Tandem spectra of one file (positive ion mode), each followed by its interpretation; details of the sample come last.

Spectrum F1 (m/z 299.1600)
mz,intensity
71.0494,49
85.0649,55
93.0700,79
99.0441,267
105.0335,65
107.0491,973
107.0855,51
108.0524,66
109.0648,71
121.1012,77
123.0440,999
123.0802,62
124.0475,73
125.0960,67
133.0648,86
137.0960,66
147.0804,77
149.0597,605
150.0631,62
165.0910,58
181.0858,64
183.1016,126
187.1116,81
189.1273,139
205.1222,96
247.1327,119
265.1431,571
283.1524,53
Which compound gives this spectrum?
Tentatively Bis(2-butoxyethyl) hydrogen phosphate, CCCCOCCOP(=O)(O)OCCOCCCC (C12H27O6P, [M+H]+). A better scan would help confirm this. (p = 0.68). Observed at 2.6 min.
Possible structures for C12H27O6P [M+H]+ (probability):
- Bis(2-butoxyethyl) hydrogen phosphate, CCCCOCCOP(=O)(O)OCCOCCCC, p=68%
- none of these, p=32%

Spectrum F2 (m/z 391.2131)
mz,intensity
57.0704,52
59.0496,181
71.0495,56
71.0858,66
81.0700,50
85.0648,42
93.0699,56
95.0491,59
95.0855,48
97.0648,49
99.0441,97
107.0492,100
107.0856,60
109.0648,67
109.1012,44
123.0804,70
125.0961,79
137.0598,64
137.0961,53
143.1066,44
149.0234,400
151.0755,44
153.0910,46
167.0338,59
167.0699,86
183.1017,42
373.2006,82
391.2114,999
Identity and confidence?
Likely formula C22H30O6 ([M+H]+, ion C22H31O6+). A better scan would help confirm this. (p = 0.73). Observed at 2.6 min.

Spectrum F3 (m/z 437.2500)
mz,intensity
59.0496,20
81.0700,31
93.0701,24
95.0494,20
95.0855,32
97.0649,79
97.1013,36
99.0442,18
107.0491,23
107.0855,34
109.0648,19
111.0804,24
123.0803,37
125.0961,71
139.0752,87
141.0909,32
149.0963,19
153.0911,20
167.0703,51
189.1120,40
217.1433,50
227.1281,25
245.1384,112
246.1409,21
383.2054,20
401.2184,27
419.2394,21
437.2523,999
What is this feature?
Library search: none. Tentative formulas, best first: C19H37N2O9+ (score 0.47, explains 92%); C22H38NaO7+ (score 0.20, explains 92%). Mass differences fit H2O to 419.2394. Small ions: 125.0961 C8H13O+, 107.0855 C8H11+, 97.1013 C7H13+, 97.0649 C6H9O+, 95.0855 C7H11+. Observed at 2.6 min.

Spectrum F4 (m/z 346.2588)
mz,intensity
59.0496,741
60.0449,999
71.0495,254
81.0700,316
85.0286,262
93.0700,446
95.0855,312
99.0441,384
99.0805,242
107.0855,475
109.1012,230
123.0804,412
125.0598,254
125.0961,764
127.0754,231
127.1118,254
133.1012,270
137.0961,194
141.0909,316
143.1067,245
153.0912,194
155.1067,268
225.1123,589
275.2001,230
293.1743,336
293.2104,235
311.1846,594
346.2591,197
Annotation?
Tentative composition C18H36NO5+. A better scan would help confirm this. (p = 0.78). Observed at 2.6 min.

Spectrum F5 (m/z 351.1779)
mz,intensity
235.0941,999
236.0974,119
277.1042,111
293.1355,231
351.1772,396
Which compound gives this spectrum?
Fragments: 293.1355 C14H22NaO5+, 277.1042 C13H18NaO5+, 235.0941 C11H16NaO4+. Likely formula C17H28O6 ([M+Na]+, ion C17H28NaO6+). (p = 0.89). Observed at 2.5 min.

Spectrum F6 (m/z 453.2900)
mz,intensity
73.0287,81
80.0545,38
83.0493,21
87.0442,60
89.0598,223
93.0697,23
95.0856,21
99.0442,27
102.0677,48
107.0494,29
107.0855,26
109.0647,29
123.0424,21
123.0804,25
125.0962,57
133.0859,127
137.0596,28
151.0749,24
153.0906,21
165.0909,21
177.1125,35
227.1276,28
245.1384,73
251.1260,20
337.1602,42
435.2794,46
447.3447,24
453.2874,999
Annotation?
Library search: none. Tentative formulas, best first: C22H47O5P2+ (score 0.11, explains 87%). Mass differences fit H2O to 435.2794. Small ions: 133.0859 C6H13O3+, 125.0962 C8H13O+, 89.0598 C4H9O2+, 87.0442 C4H7O2+, 73.0287 C3H5O2+. Observed at 2.6 min.

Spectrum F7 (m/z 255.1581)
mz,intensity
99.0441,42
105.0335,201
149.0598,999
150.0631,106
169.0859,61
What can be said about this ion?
Fragments: 169.0859 C9H13O3+, 105.0335 C7H5O+, 99.0441 C5H7O2+. Tentative composition C14H23O4+. Some main peaks are unassigned, so the spectrum may be mixed. Observed at 2.5 min.

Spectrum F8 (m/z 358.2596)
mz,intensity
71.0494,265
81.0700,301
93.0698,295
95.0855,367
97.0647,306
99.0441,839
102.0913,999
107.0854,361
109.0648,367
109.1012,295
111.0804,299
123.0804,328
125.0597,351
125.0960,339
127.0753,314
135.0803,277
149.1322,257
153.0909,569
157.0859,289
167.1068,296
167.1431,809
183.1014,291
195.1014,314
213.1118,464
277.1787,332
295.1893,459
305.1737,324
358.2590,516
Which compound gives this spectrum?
Tentative composition C19H36NO5+. (p = 0.81). Observed at 2.5 min.

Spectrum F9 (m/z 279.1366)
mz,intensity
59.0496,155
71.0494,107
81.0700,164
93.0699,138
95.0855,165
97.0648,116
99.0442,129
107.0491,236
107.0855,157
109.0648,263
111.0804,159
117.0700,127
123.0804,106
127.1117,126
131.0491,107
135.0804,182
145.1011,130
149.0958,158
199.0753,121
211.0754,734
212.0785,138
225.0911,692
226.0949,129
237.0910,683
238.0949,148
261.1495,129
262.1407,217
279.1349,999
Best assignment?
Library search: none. Tentative formulas, best first: C11H23N2O4S+ (score 0.23, explains 79%); C14H20ClN4+ (score 0.15, explains 62%); C19H19O2+ (score 0.09, explains 79%). Mass differences fit C3H6 to 237.0910. Small ions: 135.0804 C9H11O+, 109.0648 C7H9O+, 107.0491 C7H7O+, 95.0855 C7H11+, 81.0700 C6H9+. Observed at 2.5 min.

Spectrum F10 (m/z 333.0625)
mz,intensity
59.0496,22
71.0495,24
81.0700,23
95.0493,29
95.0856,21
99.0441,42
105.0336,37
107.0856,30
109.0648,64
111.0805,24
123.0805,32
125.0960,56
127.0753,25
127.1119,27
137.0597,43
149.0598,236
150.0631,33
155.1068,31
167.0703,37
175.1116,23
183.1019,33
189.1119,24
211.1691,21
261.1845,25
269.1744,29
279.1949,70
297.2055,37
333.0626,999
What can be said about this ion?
Tentatively Sulfadimethoxine, COc1cc(NS(=O)(=O)c2ccc(N)cc2)nc(OC)n1 (C12H14N4O4S, [M+Na]+). Likely class: Benzene and substituted derivatives. This ion alone may not settle the call. (p = 0.51). Observed at 2.6 min.

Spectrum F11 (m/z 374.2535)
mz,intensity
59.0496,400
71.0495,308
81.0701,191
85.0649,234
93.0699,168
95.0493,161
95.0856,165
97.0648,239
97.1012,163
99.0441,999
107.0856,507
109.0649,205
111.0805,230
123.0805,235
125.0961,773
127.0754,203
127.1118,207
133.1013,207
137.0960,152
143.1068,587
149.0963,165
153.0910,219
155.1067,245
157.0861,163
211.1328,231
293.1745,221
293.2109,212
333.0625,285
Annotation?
Likely formula C19H32O6 ([M+NH4]+, ion C19H36NO6+). (p = 0.90). Observed at 2.6 min.

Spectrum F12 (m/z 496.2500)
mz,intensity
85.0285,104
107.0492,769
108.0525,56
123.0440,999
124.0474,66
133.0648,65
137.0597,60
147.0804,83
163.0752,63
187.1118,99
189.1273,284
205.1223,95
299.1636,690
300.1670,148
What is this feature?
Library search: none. Formula: undetermined. Small ions: 123.0440 C7H7O2+, 107.0492 C7H7O+, 85.0285 C4H5O2+. Observed at 2.6 min.

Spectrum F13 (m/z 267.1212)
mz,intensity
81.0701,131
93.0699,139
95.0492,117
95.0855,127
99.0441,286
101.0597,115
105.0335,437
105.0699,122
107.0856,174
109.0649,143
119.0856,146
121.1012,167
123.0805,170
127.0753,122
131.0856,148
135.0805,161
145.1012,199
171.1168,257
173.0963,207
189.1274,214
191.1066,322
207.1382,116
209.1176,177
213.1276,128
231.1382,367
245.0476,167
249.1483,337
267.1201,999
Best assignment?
Assigned ions: 191.1066 C12H15O2+, 105.0335 C7H5O+, 99.0441 C5H7O2+. Tentative composition C12H20NaO5+. (p = 0.56). Observed at 2.5 min.

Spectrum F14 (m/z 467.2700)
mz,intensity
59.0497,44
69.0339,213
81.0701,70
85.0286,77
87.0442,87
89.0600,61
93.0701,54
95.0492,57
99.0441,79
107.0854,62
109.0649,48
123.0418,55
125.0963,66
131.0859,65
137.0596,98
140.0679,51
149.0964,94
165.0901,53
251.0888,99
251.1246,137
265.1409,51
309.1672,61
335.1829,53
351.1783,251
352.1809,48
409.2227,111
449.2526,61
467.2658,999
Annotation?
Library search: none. Formula: undetermined. Small ions: 149.0964 C10H13O+, 99.0441 C5H7O2+, 87.0442 C4H7O2+, 85.0286 C4H5O2+, 69.0339 C4H5O+. Observed at 2.5 min.

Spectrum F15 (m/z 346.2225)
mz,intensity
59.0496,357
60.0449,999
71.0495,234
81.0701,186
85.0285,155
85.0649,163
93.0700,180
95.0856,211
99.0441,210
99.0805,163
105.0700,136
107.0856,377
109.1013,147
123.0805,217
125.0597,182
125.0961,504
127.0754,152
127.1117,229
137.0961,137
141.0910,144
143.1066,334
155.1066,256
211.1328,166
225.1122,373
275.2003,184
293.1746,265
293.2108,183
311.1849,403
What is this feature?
Tentative composition C17H32NO6+. A better scan would help confirm this. (p = 0.80). Observed at 2.5 min.

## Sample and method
Species: Homo sapiens
Mass spectrometer: Q Exactive
Extract: ethanol-water (9:1)
Material: arm skin swab
Time: day 6
Method: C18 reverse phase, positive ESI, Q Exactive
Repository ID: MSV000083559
